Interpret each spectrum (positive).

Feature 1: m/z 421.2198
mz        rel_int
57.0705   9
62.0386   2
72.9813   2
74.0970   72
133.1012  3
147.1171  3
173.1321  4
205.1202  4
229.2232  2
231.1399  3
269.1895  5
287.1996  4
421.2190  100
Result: Ion formula probably C21H34NaO7+. Another ion of the same compound would help confirm this. It comes off at 5.6 min.

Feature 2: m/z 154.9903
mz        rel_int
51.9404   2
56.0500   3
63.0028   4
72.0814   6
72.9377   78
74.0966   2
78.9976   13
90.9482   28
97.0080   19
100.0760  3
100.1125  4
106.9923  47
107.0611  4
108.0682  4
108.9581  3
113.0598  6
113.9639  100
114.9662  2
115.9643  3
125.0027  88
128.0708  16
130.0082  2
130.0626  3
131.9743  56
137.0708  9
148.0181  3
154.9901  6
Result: Probably not a sample metabolite as such: iron adduct ion, FeC4H7N2O+. Confidence 0.90. It comes off at 5.6 min.

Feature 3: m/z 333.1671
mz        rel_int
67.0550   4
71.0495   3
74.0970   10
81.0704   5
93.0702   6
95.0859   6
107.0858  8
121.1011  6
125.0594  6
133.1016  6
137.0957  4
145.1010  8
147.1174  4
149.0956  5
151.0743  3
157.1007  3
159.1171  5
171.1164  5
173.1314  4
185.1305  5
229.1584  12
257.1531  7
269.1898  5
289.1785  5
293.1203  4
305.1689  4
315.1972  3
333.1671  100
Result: Neutral losses: CO2 to 289.1785. Ion formula probably C17H26NaO5+. Confidence 0.64. It comes off at 5.6 min.

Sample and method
Source given for the study: environmental samples
MS platform: Q Exactive HF
Study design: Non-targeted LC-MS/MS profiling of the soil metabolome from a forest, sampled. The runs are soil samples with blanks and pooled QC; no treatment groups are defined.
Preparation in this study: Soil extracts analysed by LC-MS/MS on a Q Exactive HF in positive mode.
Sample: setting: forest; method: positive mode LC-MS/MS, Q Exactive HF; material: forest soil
Study: Tuebingen Forest Soil Meta-Metabolome
